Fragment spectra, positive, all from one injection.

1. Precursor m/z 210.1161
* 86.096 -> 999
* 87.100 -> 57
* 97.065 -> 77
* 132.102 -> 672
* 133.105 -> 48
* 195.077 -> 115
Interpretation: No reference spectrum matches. Formula candidates: C8H20NO3S+, score 0.54. If right, neutral C8H19NO3S, [M+H]+. Low-mass fragments fit 132.102 C6H14NO2+, 86.096 C5H12N+. Often a marker: 86.096 (leucine or isoleucine immonium); isomers are possible. Eluted at 0.4 min.

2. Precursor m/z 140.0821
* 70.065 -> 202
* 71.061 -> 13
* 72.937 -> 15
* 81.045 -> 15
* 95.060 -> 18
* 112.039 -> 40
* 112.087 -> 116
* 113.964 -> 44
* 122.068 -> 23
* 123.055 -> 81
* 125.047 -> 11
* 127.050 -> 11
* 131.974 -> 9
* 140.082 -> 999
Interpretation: Assigned ions: 112.087 C5H10N3+, 70.065 C4H8N+. C6H10N3O+; most likely C6H9N3O as [M+H]+. No structure assigned. Confidence 0.78. Eluted at 0.4 min.

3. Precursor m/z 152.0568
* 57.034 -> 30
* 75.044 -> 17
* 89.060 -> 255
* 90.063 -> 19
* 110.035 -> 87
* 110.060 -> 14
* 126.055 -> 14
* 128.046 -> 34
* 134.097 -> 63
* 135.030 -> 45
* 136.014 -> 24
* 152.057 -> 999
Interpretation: The ion is C5H6N5O+. Eluted at 0.4 min.

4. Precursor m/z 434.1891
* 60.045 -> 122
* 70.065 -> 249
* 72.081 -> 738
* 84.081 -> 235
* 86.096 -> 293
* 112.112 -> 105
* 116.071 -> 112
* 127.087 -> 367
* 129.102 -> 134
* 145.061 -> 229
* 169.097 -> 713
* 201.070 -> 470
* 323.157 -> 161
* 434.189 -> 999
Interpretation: C17H32N5O4S2+; most likely C17H31N5O4S2 as [M+H]+. No structure assigned. This scan alone may not settle the call. Confidence 0.81. Eluted at 0.4 min.

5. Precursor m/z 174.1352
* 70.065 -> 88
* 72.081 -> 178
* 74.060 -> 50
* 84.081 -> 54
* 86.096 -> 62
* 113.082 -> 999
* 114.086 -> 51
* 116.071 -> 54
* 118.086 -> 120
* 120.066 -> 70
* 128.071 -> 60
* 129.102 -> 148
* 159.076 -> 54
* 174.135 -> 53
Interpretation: Ion formula probably C6H16N5O+. The call may need more than this one scan. Confidence 0.82. Eluted at 0.4 min.

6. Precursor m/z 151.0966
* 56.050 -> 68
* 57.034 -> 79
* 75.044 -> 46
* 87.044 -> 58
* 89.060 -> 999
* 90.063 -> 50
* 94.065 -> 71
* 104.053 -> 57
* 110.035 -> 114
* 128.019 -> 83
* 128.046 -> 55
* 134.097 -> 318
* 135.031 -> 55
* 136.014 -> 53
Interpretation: C6H15O4+; most likely C6H14O4 as [M+H]+. No structure assigned. This scan alone may not settle the call. Confidence 0.92. Eluted at 0.4 min.
Structure candidates for C6H14O4 [M+H]+, most likely first: Triethylene glycol, OCCOCCOCCO: 0.47; none of these: 0.53

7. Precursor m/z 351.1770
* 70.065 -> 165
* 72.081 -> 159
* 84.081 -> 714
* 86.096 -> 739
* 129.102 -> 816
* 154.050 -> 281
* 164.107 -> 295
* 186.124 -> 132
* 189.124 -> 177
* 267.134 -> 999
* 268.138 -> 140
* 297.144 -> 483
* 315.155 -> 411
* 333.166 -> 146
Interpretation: C14H27N2O8+; most likely C14H26N2O8 as [M+H]+. No structure assigned. This scan alone may not settle the call. Confidence 0.79. Eluted at 0.4 min.

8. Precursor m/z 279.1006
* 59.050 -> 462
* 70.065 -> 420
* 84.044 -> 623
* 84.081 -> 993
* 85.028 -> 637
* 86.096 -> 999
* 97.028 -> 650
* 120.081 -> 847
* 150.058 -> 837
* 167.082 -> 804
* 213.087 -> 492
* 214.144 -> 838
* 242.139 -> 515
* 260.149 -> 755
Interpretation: Tentatively Glu-Met, CSCCC(NC(=O)C(N)CCC(=O)O)C(=O)O or a related isomer (C10H18N2O5S, [M+H]+). Confidence 0.65. Eluted at 0.4 min.
Structure candidates for C10H18N2O5S [M+H]+, most likely first: Glu-Met, CSCCC(NC(=O)C(N)CCC(=O)O)C(=O)O: 0.65; gamma-Glutamylmethionine, CSCCC(NC(=O)CCC(N)C(=O)O)C(=O)O: 0.04; none of these: 0.31

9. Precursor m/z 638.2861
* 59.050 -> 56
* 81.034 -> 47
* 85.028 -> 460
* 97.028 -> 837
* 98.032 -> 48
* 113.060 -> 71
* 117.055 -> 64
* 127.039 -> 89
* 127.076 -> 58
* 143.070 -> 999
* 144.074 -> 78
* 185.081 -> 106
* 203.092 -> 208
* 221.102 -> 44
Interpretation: C24H48NO18+; most likely C24H44O18 as [M+NH4]+. No structure assigned. Confidence 0.89. Eluted at 0.4 min.

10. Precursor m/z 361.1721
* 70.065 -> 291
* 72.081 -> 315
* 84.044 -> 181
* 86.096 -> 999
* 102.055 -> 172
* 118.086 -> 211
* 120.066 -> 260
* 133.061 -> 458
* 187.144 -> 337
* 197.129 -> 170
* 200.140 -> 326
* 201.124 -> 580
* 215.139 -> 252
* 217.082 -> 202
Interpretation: Fragment formulas: 201.124 C9H17N2O3+, 133.061 C4H9N2O3+, 86.096 C5H12N+. Ion formula probably C14H25N4O7+. Confidence 0.57. Eluted at 0.5 min.
Structure candidates for C14H24N4O7 [M+H]+, most likely first: Glu-Val-Asn, CC(C)C(NC(=O)C(N)CCC(=O)O)C(=O)NC(CC(N)=O)C(=O)O: 0.14; Asp-Leu-Asn, CC(C)CC(NC(=O)C(N)CC(=O)O)C(=O)NC(CC(N)=O)C(=O)O: 0.05; Asp-Ile-Asn, CCC(C)C(NC(=O)C(N)CC(=O)O)C(=O)NC(CC(N)=O)C(=O)O: 0.05; Ile-Asp-Asn, CCC(C)C(N)C(=O)NC(CC(=O)O)C(=O)NC(CC(N)=O)C(=O)O: 0.04; none of these: 0.72

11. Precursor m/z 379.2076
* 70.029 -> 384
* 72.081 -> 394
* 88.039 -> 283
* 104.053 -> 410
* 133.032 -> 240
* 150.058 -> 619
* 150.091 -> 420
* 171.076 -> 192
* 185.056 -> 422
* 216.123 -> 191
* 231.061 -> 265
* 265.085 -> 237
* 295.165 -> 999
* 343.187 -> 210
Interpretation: C16H31N2O8+; most likely C16H30N2O8 as [M+H]+. No structure assigned. This scan alone may not settle the call. Confidence 0.79. Eluted at 0.5 min.

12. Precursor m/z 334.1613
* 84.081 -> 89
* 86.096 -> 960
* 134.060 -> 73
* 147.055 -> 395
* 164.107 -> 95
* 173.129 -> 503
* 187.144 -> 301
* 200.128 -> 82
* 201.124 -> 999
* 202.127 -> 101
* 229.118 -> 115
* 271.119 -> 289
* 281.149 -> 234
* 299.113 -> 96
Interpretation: C13H24N3O7+; most likely C13H23N3O7 as [M+H]+. No structure assigned. This scan alone may not settle the call. Confidence 0.87. Eluted at 0.5 min.

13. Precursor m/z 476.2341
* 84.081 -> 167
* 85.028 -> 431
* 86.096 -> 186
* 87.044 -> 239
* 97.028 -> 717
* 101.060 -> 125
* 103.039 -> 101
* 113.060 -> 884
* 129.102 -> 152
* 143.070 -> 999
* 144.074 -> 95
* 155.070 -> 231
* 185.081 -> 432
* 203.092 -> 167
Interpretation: C18H38NO13+; most likely C18H34O13 as [M+NH4]+. No structure assigned. Confidence 0.86. Eluted at 0.5 min.

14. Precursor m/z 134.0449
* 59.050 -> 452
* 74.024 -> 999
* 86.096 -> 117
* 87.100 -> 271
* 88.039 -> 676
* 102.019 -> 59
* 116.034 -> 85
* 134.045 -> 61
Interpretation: Tentatively Aspartic acid, NC(CC(=O)O)C(=O)O or a related isomer (C4H7NO4, [M+H]+). Confidence 0.69. Eluted at 0.5 min.
Structure candidates for C4H7NO4 [M+H]+, most likely first: Aspartic acid, NC(CC(=O)O)C(=O)O: 0.46; none of these: 0.54

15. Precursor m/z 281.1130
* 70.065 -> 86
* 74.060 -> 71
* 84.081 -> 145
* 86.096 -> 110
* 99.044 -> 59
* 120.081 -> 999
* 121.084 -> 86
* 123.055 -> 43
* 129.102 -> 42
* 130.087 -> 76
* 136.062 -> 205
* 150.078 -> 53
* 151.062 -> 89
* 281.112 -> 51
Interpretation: Tentatively H-phe-asp-oh, NC(Cc1ccccc1)C(=O)NC(CC(=O)O)C(=O)O or a related isomer (C13H16N2O5, [M+H]+). Likely class: Carboxylic acids and derivatives. Confidence 0.69. Eluted at 0.5 min.
Structure candidates for C13H16N2O5 [M+H]+, most likely first: H-phe-asp-oh, NC(Cc1ccccc1)C(=O)NC(CC(=O)O)C(=O)O: 0.69; none of these: 0.31

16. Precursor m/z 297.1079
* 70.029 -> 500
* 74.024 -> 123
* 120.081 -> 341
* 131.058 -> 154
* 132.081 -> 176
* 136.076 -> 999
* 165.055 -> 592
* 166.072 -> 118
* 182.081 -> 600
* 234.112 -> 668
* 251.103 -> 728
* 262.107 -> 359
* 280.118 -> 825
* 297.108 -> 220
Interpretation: Tentatively Aspartyltyrosine, NC(CC(=O)O)C(=O)NC(Cc1ccc(O)cc1)C(=O)O or a related isomer (C13H16N2O6, [M+H]+). Confidence 0.50. Eluted at 0.5 min.
Structure candidates for C13H16N2O6 [M+H]+, most likely first: Aspartyltyrosine, NC(CC(=O)O)C(=O)NC(Cc1ccc(O)cc1)C(=O)O: 0.21; NC(CC(=O)NC(Cc1ccc(O)cc1)C(=O)O)C(=O)O: 0.20; none of these: 0.59

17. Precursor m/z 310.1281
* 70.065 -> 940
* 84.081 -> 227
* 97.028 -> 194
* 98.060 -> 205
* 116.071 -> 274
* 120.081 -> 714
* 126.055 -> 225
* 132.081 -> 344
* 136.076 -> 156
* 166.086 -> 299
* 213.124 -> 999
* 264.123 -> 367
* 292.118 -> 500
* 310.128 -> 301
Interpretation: Ion formula probably C15H20NO6+. Another ion of the same compound would help confirm this. Confidence 0.83. Eluted at 0.5 min.

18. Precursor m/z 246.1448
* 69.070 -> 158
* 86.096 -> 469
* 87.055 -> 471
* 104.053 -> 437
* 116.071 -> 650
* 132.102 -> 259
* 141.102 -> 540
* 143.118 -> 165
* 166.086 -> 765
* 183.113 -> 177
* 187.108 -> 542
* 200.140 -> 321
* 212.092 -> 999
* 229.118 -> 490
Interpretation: Peaks explained: 187.108 C8H15N2O3+, 166.086 C9H12NO2+, 141.102 C7H13N2O+, 116.071 C5H10NO2+. C10H20N3O4+; most likely C10H19N3O4 as [M+H]+. No structure assigned. Confidence 0.96. Eluted at 0.5 min.
Structure candidates for C10H19N3O4 [M+H]+, most likely first: Asparaginyl-Isoleucine, CCC(C)C(NC(=O)C(N)CC(N)=O)C(=O)O: 0.18; Asn-Leu, CC(C)CC(NC(=O)C(N)CC(N)=O)C(=O)O: 0.04; none of these: 0.78

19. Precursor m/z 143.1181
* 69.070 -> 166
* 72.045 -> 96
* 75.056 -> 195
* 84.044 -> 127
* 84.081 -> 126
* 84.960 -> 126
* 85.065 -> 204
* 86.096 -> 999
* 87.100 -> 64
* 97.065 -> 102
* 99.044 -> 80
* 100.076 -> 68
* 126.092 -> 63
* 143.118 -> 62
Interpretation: C7H15N2O+; most likely C7H14N2O as [M+H]+. No structure assigned. Likely class: Carboxylic acids and derivatives. Confidence 0.83. Eluted at 0.6 min.

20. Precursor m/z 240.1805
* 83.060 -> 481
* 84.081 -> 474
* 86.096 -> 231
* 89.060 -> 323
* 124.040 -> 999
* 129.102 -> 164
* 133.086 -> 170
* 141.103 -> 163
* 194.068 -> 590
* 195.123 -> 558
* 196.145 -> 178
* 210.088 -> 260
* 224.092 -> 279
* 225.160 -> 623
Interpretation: The ion is C10H26NO5+. This scan alone may not settle the call. Eluted at 0.6 min.

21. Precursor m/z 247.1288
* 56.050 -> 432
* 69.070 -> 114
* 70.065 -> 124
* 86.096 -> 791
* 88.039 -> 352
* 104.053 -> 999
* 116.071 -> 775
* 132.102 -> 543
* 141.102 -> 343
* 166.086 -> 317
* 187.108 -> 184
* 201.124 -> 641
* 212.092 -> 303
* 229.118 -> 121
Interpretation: The ion is C10H19N2O5+. Confidence 1.00. Eluted at 0.6 min.

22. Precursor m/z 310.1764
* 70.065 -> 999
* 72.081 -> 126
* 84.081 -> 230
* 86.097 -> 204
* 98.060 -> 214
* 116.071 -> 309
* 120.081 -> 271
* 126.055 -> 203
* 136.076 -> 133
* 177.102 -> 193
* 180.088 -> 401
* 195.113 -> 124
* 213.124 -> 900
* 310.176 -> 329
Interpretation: Tentatively Pro-Pro-Pro, O=C(O)C1CCCN1C(=O)C1CCCN1C(=O)C1CCCN1 or a related isomer (C15H23N3O4, [M+H]+). Confidence 0.65. Eluted at 0.6 min.
Structure candidates for C15H23N3O4 [M+H]+, most likely first: Pro-Pro-Pro, O=C(O)C1CCCN1C(=O)C1CCCN1C(=O)C1CCCN1: 0.65; none of these: 0.35

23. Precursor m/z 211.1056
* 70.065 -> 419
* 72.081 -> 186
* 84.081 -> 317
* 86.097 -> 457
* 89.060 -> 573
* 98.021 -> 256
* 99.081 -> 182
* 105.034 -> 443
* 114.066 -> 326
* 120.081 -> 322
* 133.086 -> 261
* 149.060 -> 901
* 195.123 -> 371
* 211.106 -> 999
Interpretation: C8H16N2NaO3+; most likely C8H16N2O3 as [M+Na]+. No structure assigned. Likely class: Carboxylic acids and derivatives. Another ion of the same compound would help confirm this. Confidence 0.83. Eluted at 0.6 min.

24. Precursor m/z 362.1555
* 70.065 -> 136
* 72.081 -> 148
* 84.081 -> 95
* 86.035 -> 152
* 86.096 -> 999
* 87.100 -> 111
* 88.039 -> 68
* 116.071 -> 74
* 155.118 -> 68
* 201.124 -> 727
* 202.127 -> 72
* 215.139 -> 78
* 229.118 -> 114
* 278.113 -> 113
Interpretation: Tentatively Asp-Leu-Asp, CC(C)CC(NC(=O)C(N)CC(=O)O)C(=O)NC(CC(=O)O)C(=O)O or a related isomer (C14H23N3O8, [M+H]+). Confidence 0.52. Eluted at 0.6 min.
Structure candidates for C14H23N3O8 [M+H]+, most likely first: Asp-Ile-Asp, CCC(C)C(NC(=O)C(N)CC(=O)O)C(=O)NC(CC(=O)O)C(=O)O: 0.10; Asp-Leu-Asp, CC(C)CC(NC(=O)C(N)CC(=O)O)C(=O)NC(CC(=O)O)C(=O)O: 0.08; CC(C)CC(NC(=O)CC(N)C(=O)O)C(=O)NC(CC(=O)O)C(=O)O (in silico): 0.04; none of these: 0.78

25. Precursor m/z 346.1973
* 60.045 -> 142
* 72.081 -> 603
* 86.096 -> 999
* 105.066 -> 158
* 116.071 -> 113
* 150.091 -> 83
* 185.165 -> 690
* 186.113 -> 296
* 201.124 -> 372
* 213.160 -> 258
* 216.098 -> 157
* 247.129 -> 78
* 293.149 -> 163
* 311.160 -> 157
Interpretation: Fragments: 185.165 C10H21N2O+, 86.096 C5H12N+. C15H28N3O6+; most likely C15H27N3O6 as [M+H]+. No structure assigned. Confidence 0.96. Eluted at 0.7 min.
Structure candidates for C15H27N3O6 [M+H]+, most likely first: Val-Leu-Asp, CC(C)CC(NC(=O)C(N)C(C)C)C(=O)NC(CC(=O)O)C(=O)O: 0.11; Val-Ile-Asp, CCC(C)C(NC(=O)C(N)C(C)C)C(=O)NC(CC(=O)O)C(=O)O: 0.05; Leu-Val-Asp, CC(C)CC(N)C(=O)NC(C(=O)NC(CC(=O)O)C(=O)O)C(C)C: 0.03; none of these: 0.81

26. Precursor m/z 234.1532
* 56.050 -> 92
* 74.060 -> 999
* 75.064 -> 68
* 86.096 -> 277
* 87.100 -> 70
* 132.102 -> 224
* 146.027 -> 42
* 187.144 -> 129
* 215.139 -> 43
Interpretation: Tentatively Ile-Thr, CCC(C)C(N)C(=O)NC(C(=O)O)C(C)O or a related isomer (C10H20N2O4, [M+H]+). Likely class: Carboxylic acids and derivatives. The selected precursor is its M+1 isotope peak. Confidence 0.50. Eluted at 0.7 min.

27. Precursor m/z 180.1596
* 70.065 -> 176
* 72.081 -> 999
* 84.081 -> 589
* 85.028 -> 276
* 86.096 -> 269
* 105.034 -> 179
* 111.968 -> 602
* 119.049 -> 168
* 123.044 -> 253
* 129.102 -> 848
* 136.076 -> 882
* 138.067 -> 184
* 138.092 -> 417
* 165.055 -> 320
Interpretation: Ion formula probably C8H22NO3+. Another ion of the same compound would help confirm this. Much of the strong signal is not assigned to this ion. Eluted at 0.7 min.

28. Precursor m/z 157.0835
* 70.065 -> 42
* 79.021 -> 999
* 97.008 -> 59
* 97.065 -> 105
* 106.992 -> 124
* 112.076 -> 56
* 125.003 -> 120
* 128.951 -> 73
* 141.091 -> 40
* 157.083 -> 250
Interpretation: Ion formula probably C6H14NaO3+. This scan alone may not settle the call. Much of the strong signal is not assigned to this ion. Eluted at 0.7 min.

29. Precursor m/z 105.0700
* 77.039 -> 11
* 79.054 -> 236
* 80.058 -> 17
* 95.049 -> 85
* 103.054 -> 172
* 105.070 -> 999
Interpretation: The ion is C8H9+. May be an in-source fragment. Eluted at 0.7 min.
